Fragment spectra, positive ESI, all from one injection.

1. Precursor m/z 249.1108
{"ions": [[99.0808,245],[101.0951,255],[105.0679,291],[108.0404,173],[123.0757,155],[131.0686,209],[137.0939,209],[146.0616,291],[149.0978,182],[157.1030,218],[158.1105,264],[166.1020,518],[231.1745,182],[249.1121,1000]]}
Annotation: Best ion formula, uncertain: C12H18NaO4+. This ion alone may not settle the call. Confidence 0.89. RT 3.7 min.
Fragment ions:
249.1121: C12H18NaO4+ (precursor)
157.1030: C12H13+ loss of H5NaO4
149.0978: C10H13O+
137.0939: C7H14NaO+
131.0686: C6H11O3+
101.0951: C6H13O+
99.0808: C6H11O+

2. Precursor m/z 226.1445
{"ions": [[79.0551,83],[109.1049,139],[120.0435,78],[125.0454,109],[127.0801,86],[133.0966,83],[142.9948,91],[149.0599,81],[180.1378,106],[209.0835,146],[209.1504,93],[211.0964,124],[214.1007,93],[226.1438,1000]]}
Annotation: Best ion formula, uncertain: C12H20NO3+. RT 4.2 min.

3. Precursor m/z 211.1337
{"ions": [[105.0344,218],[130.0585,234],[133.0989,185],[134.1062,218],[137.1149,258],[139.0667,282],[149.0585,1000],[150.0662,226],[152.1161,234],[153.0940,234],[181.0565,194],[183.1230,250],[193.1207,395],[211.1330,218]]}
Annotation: Best ion formula, uncertain: C12H19O3+. RT 3.7 min.

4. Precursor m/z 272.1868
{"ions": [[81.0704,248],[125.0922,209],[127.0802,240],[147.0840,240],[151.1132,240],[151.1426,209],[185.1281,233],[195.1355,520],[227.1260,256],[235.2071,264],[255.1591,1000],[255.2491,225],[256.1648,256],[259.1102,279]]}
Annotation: Best ion formula, uncertain: C14H26NO4+. A better scan would help confirm this. Some main peaks are unassigned, so the spectrum may be mixed. RT 4.5 min.

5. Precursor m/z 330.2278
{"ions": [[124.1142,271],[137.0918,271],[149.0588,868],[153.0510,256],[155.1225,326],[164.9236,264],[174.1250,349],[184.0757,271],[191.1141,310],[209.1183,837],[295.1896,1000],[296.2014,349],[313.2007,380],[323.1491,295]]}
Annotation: Best ion formula, uncertain: C17H32NO5+. A better scan would help confirm this. Some main peaks are unassigned, so the spectrum may be mixed. RT 3.8 min.

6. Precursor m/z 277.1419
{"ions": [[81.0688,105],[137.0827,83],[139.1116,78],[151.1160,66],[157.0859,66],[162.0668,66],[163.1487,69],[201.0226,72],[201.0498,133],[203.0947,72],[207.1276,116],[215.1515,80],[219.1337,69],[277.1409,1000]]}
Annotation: Best ion formula, uncertain: C14H22NaO4+. This ion alone may not settle the call. RT 4.5 min.

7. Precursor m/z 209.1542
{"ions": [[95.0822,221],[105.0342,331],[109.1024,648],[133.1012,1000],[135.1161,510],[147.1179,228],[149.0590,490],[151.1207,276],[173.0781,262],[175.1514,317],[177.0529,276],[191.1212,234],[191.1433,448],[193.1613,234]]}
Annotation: The ion is C13H21O2+. Some main peaks are unassigned, so the spectrum may be mixed. RT 3.6 min.

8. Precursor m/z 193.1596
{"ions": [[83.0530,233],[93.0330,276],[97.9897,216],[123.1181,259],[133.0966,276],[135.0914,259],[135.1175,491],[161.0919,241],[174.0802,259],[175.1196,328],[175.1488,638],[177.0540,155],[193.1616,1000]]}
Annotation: Mass differences fit H2O to 175.1488. Small ions: 135.1175 C10H15+, 123.1181 C9H15+. No formula scored well. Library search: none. RT 3.9 min.

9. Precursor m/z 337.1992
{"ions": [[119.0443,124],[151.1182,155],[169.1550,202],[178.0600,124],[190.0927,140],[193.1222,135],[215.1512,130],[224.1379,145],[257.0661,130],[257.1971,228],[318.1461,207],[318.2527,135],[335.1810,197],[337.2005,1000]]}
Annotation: Best ion formula, uncertain: C15H25N6O3+. A better scan would help confirm this. RT 4.0 min.

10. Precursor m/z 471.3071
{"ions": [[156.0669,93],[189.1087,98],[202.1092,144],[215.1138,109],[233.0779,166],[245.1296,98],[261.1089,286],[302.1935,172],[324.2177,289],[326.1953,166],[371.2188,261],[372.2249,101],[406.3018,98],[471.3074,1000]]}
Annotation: Formula candidates: C24H43N2O7+ (score 0.16, explains 79%). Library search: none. RT 4.0 min.

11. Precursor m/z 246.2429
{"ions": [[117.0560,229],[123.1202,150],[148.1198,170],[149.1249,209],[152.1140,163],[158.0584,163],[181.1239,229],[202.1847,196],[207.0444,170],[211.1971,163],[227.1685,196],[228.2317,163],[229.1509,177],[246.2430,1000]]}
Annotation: Best ion formula, uncertain: C14H32NO2+. A better scan would help confirm this. Some main peaks are unassigned, so the spectrum may be mixed. RT 4.0 min.

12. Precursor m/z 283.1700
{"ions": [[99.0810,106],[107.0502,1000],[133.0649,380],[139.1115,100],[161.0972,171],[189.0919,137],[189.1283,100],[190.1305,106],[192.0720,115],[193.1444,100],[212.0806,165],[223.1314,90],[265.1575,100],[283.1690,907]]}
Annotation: Best ion formula, uncertain: C19H23O2+. Confidence 0.75. RT 3.6 min.
Fragment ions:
283.1690: C19H23O2+ (precursor)
265.1575: C19H21O+ loss of H2O
189.1283: C13H17O+ loss of C6H6O
189.0919: C12H13O2+ loss of C7H10
161.0972: C11H13O+
139.1115: C9H15O+
133.0649: C9H9O+
107.0502: C7H7O+
99.0810: C6H11O+

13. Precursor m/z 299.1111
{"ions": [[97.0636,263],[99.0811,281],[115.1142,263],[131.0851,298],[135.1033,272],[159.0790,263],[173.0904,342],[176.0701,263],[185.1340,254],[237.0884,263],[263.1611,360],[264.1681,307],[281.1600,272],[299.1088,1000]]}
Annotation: Best ion formula, uncertain: C12H20NaO7+. This ion alone may not settle the call. Some main peaks are unassigned, so the spectrum may be mixed. RT 3.8 min.

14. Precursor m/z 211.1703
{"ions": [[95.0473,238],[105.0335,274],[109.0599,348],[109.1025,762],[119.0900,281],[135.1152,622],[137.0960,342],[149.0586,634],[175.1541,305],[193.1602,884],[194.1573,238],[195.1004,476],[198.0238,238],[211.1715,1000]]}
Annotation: Best ion formula, uncertain: C13H23O2+. Some main peaks are unassigned, so the spectrum may be mixed. RT 3.6 min.

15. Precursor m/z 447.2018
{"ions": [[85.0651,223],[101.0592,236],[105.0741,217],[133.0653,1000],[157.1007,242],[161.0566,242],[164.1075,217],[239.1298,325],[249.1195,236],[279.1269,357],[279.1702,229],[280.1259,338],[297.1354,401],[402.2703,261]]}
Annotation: Best ion formula, uncertain: C24H31O8+. A better scan would help confirm this. RT 4.4 min.

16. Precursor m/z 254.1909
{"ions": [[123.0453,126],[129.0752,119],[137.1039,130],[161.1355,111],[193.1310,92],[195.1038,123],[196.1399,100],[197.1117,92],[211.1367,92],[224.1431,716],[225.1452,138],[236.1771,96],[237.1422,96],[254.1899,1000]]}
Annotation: Best ion formula, uncertain: C18H24N+. A better scan would help confirm this. RT 3.8 min.

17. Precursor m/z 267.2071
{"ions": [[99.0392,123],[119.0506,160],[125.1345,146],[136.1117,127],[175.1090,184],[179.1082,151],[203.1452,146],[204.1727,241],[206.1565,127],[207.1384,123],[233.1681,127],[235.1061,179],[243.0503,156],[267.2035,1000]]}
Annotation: Small ions: 125.1345 C9H17+. No formula scored well. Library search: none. RT 3.9 min.

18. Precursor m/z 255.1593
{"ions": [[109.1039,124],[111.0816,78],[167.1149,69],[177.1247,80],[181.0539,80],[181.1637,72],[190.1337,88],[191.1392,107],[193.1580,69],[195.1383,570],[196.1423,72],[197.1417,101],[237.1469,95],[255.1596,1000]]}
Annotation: Best ion formula, uncertain: C14H23O4+. RT 4.5 min.

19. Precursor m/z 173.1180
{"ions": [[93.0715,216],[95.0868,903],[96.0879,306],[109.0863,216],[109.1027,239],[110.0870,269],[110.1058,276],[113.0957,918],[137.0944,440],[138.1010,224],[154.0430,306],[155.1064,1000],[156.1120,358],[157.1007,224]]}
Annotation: Ion C9H17O3+, likely [M+H]+ of C9H16O3; structure open. A better scan would help confirm this. Confidence 0.90. RT 3.6 min.
Chance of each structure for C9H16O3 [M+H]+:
0.18 4-oxononanoic acid, CCCCCC(=O)CCC(=O)O
0.05 6-(2-hydroxybutyl)oxan-2-one, CCC(O)CC1CCCC(=O)O1
0.77 none of these
Fragment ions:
155.1064: C9H15O2+ loss of H2O
137.0944: C9H13O+ loss of 2 H2O
113.0957: C7H13O+ loss of C2H4O2
109.1027: C8H13+ loss of CH2O2 + H2O
95.0868: C7H11+ loss of C2H6O3
93.0715: C7H9+ loss of C2H8O3

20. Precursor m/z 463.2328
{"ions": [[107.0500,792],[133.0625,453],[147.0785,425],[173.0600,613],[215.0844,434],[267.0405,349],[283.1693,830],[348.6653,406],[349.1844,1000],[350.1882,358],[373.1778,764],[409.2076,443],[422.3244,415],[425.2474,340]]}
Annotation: [M+H]+ of C25H34O8; a weak lead is OCC1OC(OC(CCCCc2ccc(O)cc2)CCc2ccc(O)cc2)C(O)C(O)C1O or something close to it. A better scan would help confirm this. Confidence 0.54. RT 3.6 min.
Chance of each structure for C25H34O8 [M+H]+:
0.22 OCC1OC(OC(CCCCc2ccc(O)cc2)CCc2ccc(O)cc2)C(O)C(O)C1O
0.78 none of these
Fragment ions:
373.1778: C25H25O3+ loss of H10O5
349.1844: C16H29O8+
283.1693: C19H23O2+
215.0844: C17H11+
173.0600: C11H9O2+
107.0500: C7H7O+

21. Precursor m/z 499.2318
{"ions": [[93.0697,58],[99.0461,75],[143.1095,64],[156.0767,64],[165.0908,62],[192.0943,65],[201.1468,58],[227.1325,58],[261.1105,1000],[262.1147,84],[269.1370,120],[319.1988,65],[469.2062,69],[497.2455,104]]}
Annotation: Ion C26H36NaO8+, likely [2M+Na]+ of C13H18O4; structure open. This ion alone may not settle the call. Confidence 0.85. RT 4.1 min.
Fragment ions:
201.1468: C11H21O3+
165.0908: C10H13O2+
93.0697: C7H9+

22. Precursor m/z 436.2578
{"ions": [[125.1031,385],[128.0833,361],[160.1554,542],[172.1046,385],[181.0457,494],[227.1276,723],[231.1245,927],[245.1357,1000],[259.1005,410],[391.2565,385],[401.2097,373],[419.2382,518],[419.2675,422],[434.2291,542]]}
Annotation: Best ion formula, uncertain: C20H38NO9+. A better scan would help confirm this. Confidence 0.90. RT 4.1 min.
Fragment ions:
259.1005: C8H19O9+
245.1357: C12H21O5+
231.1245: C11H19O5+
227.1276: C12H19O4+

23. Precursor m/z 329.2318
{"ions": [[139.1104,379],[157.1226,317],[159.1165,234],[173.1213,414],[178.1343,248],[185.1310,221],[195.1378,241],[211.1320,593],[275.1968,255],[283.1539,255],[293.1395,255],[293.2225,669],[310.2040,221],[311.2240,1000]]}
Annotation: Best ion formula, uncertain: C18H33O5+. A better scan would help confirm this. Some main peaks are unassigned, so the spectrum may be mixed. RT 4.4 min.

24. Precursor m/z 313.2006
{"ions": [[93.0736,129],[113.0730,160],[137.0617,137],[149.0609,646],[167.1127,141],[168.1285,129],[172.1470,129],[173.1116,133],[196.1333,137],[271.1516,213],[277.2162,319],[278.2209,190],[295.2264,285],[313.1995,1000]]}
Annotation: Best ion formula, uncertain: C15H30NaO5+. This ion alone may not settle the call. Some main peaks are unassigned, so the spectrum may be mixed. RT 4.2 min.

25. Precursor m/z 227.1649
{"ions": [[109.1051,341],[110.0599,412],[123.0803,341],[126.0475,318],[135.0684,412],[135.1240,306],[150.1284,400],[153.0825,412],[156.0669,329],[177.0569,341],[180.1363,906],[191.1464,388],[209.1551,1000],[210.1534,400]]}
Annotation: Best ion formula, uncertain: C13H23O3+. A better scan would help confirm this. RT 4.2 min.

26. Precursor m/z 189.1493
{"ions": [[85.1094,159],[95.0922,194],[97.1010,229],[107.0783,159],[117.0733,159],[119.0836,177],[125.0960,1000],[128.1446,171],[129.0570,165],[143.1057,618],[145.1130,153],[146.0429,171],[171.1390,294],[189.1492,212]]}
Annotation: Ion C10H21O3+, likely [M+H]+ of C10H20O3; structure open. RT 4.0 min.

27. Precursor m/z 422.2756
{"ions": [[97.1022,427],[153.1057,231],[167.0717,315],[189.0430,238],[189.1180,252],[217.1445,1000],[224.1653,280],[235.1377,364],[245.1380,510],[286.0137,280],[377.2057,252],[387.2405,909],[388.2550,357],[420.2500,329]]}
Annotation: The ion is C20H40NO8+. A better scan would help confirm this. RT 4.1 min.

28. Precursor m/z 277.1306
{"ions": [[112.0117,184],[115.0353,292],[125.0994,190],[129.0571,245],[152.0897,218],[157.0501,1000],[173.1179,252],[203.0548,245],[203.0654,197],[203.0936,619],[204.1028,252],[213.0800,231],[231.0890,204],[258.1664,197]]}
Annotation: Tentatively Triethyl citrate, CCOC(=O)CC(O)(CC(=O)OCC)C(=O)OCC (C12H20O7, [M+H]+). Some main peaks are unassigned, so the spectrum may be mixed. RT 3.8 min.

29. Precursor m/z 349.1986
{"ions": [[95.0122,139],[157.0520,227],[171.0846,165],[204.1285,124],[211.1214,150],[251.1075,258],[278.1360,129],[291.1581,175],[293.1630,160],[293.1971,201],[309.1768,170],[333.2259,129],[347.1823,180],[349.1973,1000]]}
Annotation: Best ion formula, uncertain: C20H29O5+. A better scan would help confirm this. Some main peaks are unassigned, so the spectrum may be mixed. RT 4.1 min.

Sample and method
Organism or sample type: Homo sapiens
Acquired on: maXis
Preparation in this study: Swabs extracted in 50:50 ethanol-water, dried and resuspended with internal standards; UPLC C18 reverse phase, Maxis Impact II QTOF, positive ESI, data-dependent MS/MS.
Time: Week 11
Material: skin swab, upper back
Method: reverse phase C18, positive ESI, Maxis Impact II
Clinical group: healthy
Data set: Lululemon clothes study
